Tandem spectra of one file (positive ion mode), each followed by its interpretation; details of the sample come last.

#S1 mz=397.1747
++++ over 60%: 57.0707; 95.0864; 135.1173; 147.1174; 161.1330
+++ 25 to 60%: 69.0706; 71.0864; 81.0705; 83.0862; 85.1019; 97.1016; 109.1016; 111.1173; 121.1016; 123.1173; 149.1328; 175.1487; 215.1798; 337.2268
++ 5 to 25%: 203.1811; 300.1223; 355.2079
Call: Low-mass fragments fit 161.1330 C12H17+, 149.1328 C11H17+, 147.1174 C11H15+, 135.1173 C10H15+, 123.1173 C9H15+, 121.1016 C9H13+, 111.1173 C8H15+, 109.1016 C8H13+, 97.1016 C7H13+, 95.0864 C7H11+, 85.1019 C6H13+, 83.0862 C6H11+, 81.0705 C6H9+, 71.0864 C5H11+, 69.0706 C5H9+. Observed at 12.5 min.

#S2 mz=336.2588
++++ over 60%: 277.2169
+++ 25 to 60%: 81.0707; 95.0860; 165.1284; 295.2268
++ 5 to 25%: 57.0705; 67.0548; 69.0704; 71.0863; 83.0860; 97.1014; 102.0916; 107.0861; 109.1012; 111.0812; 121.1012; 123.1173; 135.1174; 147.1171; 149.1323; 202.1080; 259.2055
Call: Low-mass fragments fit 135.1174 C10H15+, 123.1173 C9H15+, 121.1012 C9H13+, 111.0812 C7H11O+, 109.1012 C8H13+, 107.0861 C8H11+, 102.0916 C5H12NO+, 97.1014 C7H13+, 95.0860 C7H11+, 83.0860 C6H11+, 81.0707 C6H9+, 71.0863 C5H11+, 69.0704 C5H9+, 67.0548 C5H7+, 57.0705 C4H9+. Observed at 12.5 min.

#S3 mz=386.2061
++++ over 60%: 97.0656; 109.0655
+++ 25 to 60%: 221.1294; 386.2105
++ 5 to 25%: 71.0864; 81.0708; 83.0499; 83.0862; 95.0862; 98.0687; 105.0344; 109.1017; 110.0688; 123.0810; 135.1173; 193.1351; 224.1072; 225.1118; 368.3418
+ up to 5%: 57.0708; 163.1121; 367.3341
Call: Low-mass fragments fit 135.1173 C10H15+, 123.0810 C8H11O+, 109.1017 C8H13+, 109.0655 C7H9O+, 97.0656 C6H9O+, 95.0862 C7H11+, 83.0862 C6H11+, 83.0499 C5H7O+, 81.0708 C6H9+, 71.0864 C5H11+. Observed at 12.5 min.

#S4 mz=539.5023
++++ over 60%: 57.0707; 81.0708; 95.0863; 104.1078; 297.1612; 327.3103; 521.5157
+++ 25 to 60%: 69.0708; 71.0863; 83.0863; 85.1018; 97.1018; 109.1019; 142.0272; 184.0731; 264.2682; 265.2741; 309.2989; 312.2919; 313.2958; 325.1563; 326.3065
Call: Low-mass fragments fit 109.1019 C8H13+, 104.1078 C5H14NO+, 97.1018 C7H13+, 95.0863 C7H11+, 85.1018 C6H13+, 83.0863 C6H11+, 81.0708 C6H9+, 71.0863 C5H11+, 69.0708 C5H9+, 57.0707 C4H9+. Commonly read as 104.1078 (choline), though other structures fit. Observed at 12.5 min.

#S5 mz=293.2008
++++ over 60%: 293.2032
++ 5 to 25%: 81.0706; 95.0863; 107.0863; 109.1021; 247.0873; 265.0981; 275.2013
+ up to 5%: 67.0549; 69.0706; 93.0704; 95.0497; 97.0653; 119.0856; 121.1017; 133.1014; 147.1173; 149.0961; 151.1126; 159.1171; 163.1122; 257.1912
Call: Low-mass fragments fit 159.1171 C12H15+, 147.1173 C11H15+, 133.1014 C10H13+, 121.1017 C9H13+, 119.0856 C9H11+, 109.1021 C8H13+, 107.0863 C8H11+, 95.0863 C7H11+, 93.0704 C7H9+, 81.0706 C6H9+, 69.0706 C5H9+, 67.0549 C5H7+. Observed at 12.5 min.

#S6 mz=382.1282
++++ over 60%: 190.0869 [C11H12NO2+]
++ 5 to 25%: 69.0342 [C4H5O+]; 69.0706 [C5H9+]; 81.0705 [C6H9+]; 109.0290 [C6H5O2+]; 215.0714 [C13H11O3+]; 271.0602; 382.1281 [C21H20NO6+ (precursor)]
+ up to 5%: 95.0861 [C7H11+]; 109.0652; 114.0551 [C5H8NO2+]; 183.0470; 221.8474; 226.8956; 292.8018; 300.0895; 318.1005
Call: Tentative composition C21H20NO6+. A better scan would help confirm this. Observed at 12.5 min.

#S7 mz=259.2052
++++ over 60%: 259.2035
+++ 25 to 60%: 172.0845; 231.1585; 241.1425
++ 5 to 25%: 69.0705 [C5H9+]; 95.0862 [C7H11+]; 105.0705 [C8H9+]; 133.1018 [C10H13+]; 143.0857 [C11H11+]; 144.0894; 145.1016 [C11H13+]; 146.1052; 147.1169 [C11H15+]; 159.1173 [C12H15+]; 161.1333 [C12H17+]; 171.0810; 171.1174 [C13H15+]; 173.1336 [C13H17+]; 185.1334 [C14H17+]; 188.1058; 189.1109; 241.1954 [C18H25+]
Call: The ion is C18H27O+. Observed at 12.4 min.

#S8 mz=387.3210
++++ over 60%: 115.0872 [C5H11N2O+]
++ 5 to 25%: 70.0660 [C4H8N+]; 97.0655 [C6H9O+]; 105.0704 [C8H9+]; 109.0655 [C7H9O+]; 116.0713 [C5H10NO2+]; 144.0662 [C6H10NO3+]; 222.1327; 351.3002
+ up to 5%: 69.0709; 81.0704; 83.0863; 95.0861; 109.1018 [C8H13+]; 110.0687; 126.0555; 133.0982 [C5H13N2O2+]; 149.1336 [C11H17+]; 151.0757; 221.1291; 225.1100; 370.2976
Call: Tentatively 3-hydroxyhexadecanoyl ornithine, CCCCCCCCCCCCCC(O)CC(=O)NC(CCCN)C(=O)O or a related isomer (C21H42N2O4, [M+H]+). Likely class: Carboxylic acids and derivatives. Observed at 12.5 min.
Ranked candidates for C21H42N2O4 [M+H]+: 3-hydroxyhexadecanoyl ornithine, CCCCCCCCCCCCCC(O)CC(=O)NC(CCCN)C(=O)O, p=0.53; other, p=0.47

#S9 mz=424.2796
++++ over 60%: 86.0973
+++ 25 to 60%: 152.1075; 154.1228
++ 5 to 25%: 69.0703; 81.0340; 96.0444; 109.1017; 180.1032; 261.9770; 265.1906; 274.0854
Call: Ranked ion formulas (unconfirmed): C22H38N3O5+ (88% of fragment height). Top candidate: [M+H]+ of C22H37N3O5. Assuming C22H38N3O5+: fragments: 180.1032 C10H14NO2+, 154.1228 C9H16NO+, 152.1075 C9H14NO+, 109.1017 C8H13+, 96.0444 C5H6NO+, 86.0973 C5H12N+, 81.0340 C5H5O+, 69.0703 C5H9+. Observed at 12.4 min.

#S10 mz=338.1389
++++ over 60%: 147.0810 [C10H11O+]; 175.0760 [C11H11O2+]
+++ 25 to 60%: 69.0706 [C5H9+]; 81.0707 [C6H9+]; 83.0863 [C6H11+]; 95.0861 [C7H11+]; 97.1018 [C7H13+]; 278.2206; 296.1302 [C18H18NO3+]; 338.1388 [C20H20NO4+ (precursor)]
++ 5 to 25%: 57.0706 [C4H9+]; 67.0549 [C5H7+]; 71.0862 [C5H11+]; 93.0703 [C7H9+]; 109.1014 [C8H13+]; 111.0807 [C7H11O+]; 121.1015 [C9H13+]; 129.0701 [C10H9+]; 180.1021 [C10H14NO2+]; 202.0856; 277.2165; 296.2305
Call: Tentative composition C20H20NO4+. This ion alone may not settle the call. Observed at 12.5 min.

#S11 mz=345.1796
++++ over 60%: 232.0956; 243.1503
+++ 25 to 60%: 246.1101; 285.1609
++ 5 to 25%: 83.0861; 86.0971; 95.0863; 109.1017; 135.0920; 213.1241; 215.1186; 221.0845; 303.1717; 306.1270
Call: Losses from the precursor: C2H2O to 303.1717, C2H4O2 to 285.1609. Low-mass fragments fit 135.0920 C8H11N2+, 109.1017 C8H13+, 95.0863 C7H11+, 86.0971 C5H12N+, 83.0861 C6H11+. Observed at 12.5 min.

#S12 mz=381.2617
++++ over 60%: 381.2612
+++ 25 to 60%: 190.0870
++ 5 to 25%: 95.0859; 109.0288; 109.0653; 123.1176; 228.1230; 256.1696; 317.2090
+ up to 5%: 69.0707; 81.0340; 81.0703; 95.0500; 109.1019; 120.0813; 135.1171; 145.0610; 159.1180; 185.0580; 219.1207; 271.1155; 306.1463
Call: Low-mass fragments fit 159.1180 C12H15+, 145.0610 C5H9N2O3+, 135.1171 C10H15+, 123.1176 C9H15+, 120.0813 C8H10N+, 109.1019 C8H13+, 109.0653 C7H9O+, 109.0288 C6H5O2+, 95.0859 C7H11+, 95.0500 C6H7O+, 81.0703 C6H9+, 81.0340 C5H5O+, 69.0707 C5H9+. Observed at 12.5 min.

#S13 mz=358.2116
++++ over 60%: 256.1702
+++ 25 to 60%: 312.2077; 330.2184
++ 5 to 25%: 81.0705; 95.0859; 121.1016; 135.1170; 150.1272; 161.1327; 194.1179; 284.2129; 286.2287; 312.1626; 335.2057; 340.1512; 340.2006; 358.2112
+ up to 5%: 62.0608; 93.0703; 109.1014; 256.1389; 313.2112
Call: Losses from the precursor: CO to 330.2184, CH2O2 to 312.2077, C2H2O3 to 284.2129. Ranked ion formulas (unconfirmed): C20H28N3O3+ (77% of fragment height). Top candidate: [M+H]+ of C20H27N3O3. Assuming C20H28N3O3+: fragments: 330.2184 C19H28N3O2+, 312.2077 C19H26N3O+, 286.2287 C18H28N3+, 284.2129 C18H26N3+, 256.1702 C17H22NO+, 194.1179 C11H16NO2+, 161.1327 C12H17+, 135.1170 C10H15+, 121.1016 C9H13+, 109.1014 C8H13+, 95.0859 C7H11+, 93.0703 C7H9+, 81.0705 C6H9+, 62.0608 C2H8NO+. Observed at 12.5 min.

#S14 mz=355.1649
++++ over 60%: 277.2171; 309.1602 [C19H21N2O2+]
+++ 25 to 60%: 81.0705 [C6H9+]; 95.0862 [C7H11+]; 162.0920 [C10H12NO+]; 177.1282 [C12H17O+]; 295.2281; 308.9014
++ 5 to 25%: 67.0551 [C5H7+]; 83.0863 [C6H11+]; 93.0706 [C7H9+]; 107.0862 [C8H11+]; 109.1019 [C8H13+]; 111.0810 [C7H11O+]; 121.1018 [C9H13+]; 133.1017 [C10H13+]; 135.1174 [C10H15+]; 147.1173 [C11H15+]; 149.1331 [C11H17+]; 174.1286 [C12H16N+]; 258.8641; 281.1655 [C18H21N2O+]
Call: Tentative composition C20H23N2O4+. Observed at 12.5 min.

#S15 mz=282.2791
++++ over 60%: 282.2801 [C18H36NO+ (precursor)]
++ 5 to 25%: 57.0706 [C4H9+]; 119.0492; 221.0792
+ up to 5%: 55.0550 [C4H7+]; 69.0706 [C5H9+]; 71.0861 [C5H11+]; 81.0705 [C6H9+]; 83.0862 [C6H11+]; 89.0601; 93.0705 [C7H9+]; 95.0858 [C7H11+]; 105.0702 [C8H9+]; 109.1016 [C8H13+]; 121.1014 [C9H13+]; 135.1173 [C10H15+]; 147.1174 [C11H15+]; 175.1123; 213.8896; 231.9002; 241.8843; 259.8958
Call: The ion is C18H36NO+. Observed at 12.5 min.

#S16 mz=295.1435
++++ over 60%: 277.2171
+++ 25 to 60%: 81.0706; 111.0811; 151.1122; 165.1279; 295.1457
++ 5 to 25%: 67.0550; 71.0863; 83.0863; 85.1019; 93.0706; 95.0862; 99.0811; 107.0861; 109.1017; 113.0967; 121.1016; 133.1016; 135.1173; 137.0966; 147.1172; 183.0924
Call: Low-mass fragments fit 165.1279 C11H17O+, 151.1122 C10H15O+, 147.1172 C11H15+, 137.0966 C9H13O+, 135.1173 C10H15+, 133.1016 C10H13+, 121.1016 C9H13+, 113.0967 C7H13O+, 111.0811 C7H11O+, 109.1017 C8H13+, 107.0861 C8H11+, 99.0811 C6H11O+, 95.0862 C7H11+, 93.0706 C7H9+, 85.1019 C6H13+, 83.0863 C6H11+, 81.0706 C6H9+, 71.0863 C5H11+, 67.0550 C5H7+. Observed at 12.4 min.

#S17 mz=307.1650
++++ over 60%: 261.1598
+++ 25 to 60%: 166.0872 [C9H12NO2+]; 194.0813 [C10H12NO3+]; 279.0772
++ 5 to 25%: 69.0704 [C5H9+]; 81.0704 [C6H9+]; 83.0860 [C6H11+]; 93.0705 [C7H9+]; 95.0858 [C7H11+]; 107.0859 [C8H11+]; 109.1015 [C8H13+]; 111.0810 [C7H11O+]; 121.1016 [C9H13+]; 123.1171 [C9H15+]; 169.1015 [C13H13+]; 182.1177 [C10H16NO2+]; 193.0974 [C10H13N2O2+]; 261.1864; 267.0676; 271.1703; 289.1808; 307.1619
Call: The ion is C16H23N2O4+. Observed at 12.4 min.

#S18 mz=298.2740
++++ over 60%: 57.0707 [C4H9+]; 185.1041; 202.0867
+++ 25 to 60%: 69.0706 [C5H9+]; 71.0866 [C5H11+]; 81.0704 [C6H9+]; 83.0862 [C6H11+]; 85.1015 [C6H13+]; 95.0860 [C7H11+]; 109.1015 [C8H13+]; 184.0999; 186.1112; 190.0864
++ 5 to 25%: 57.0343 [C3H5O+]; 67.0552 [C5H7+]; 81.0342 [C5H5O+]; 97.1020 [C7H13+]; 172.0756; 213.1291; 220.0975; 280.2623; 298.2747 [C18H36NO2+ (precursor)]
Call: The ion is C18H36NO2+. Observed at 12.4 min.

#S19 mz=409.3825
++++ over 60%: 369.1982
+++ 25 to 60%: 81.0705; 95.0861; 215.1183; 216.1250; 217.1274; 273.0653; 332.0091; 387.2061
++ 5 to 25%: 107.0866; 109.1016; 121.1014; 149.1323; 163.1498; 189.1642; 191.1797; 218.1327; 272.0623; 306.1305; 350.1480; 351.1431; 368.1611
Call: Tentative composition C30H49+. A better scan would help confirm this. Observed at 12.5 min.

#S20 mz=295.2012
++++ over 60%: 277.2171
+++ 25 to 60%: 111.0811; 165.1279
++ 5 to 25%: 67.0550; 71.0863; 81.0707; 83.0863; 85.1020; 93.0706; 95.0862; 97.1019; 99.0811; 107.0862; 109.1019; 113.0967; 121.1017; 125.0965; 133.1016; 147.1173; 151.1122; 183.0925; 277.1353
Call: Low-mass fragments fit 165.1279 C11H17O+, 151.1122 C10H15O+, 147.1173 C11H15+, 133.1016 C10H13+, 125.0965 C8H13O+, 121.1017 C9H13+, 113.0967 C7H13O+, 111.0811 C7H11O+, 109.1019 C8H13+, 107.0862 C8H11+, 99.0811 C6H11O+, 97.1019 C7H13+, 95.0862 C7H11+, 93.0706 C7H9+, 85.1020 C6H13+, 83.0863 C6H11+, 81.0707 C6H9+, 71.0863 C5H11+, 67.0550 C5H7+. Observed at 12.5 min.

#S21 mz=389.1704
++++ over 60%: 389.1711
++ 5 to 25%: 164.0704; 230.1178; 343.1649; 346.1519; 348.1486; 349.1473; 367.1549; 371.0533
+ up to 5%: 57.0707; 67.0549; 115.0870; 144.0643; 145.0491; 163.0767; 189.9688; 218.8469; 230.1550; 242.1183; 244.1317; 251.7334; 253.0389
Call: Low-mass fragments fit 115.0870 C5H11N2O+, 67.0549 C5H7+, 57.0707 C4H9+. Observed at 12.5 min.

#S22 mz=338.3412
++++ over 60%: 147.0809; 175.0757; 278.2201
+++ 25 to 60%: 57.0708 [C4H9+]; 67.0550 [C5H7+]; 69.0707 [C5H9+]; 81.0708 [C6H9+]; 83.0863 [C6H11+]; 95.0862 [C7H11+]; 97.1019 [C7H13+]; 109.1020 [C8H13+]; 121.1015 [C9H13+]; 135.1173 [C10H15+]; 180.1028; 296.1275
++ 5 to 25%: 55.0550 [C4H7+]; 71.0860 [C5H11+]; 111.0809 [C7H11O+]; 129.0703; 149.1329 [C11H17+]; 202.0863; 296.2307
Call: The ion is C22H44NO+. Observed at 12.5 min.

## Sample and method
Source given for the study: cereal vinegar sediment (food)
Instrument: Q Exactive HF-X
Material: cereal vinegar sediment
Extract: 80% methanol
Method: positive mode, HSS T3, Q Exactive HF-X
Dataset: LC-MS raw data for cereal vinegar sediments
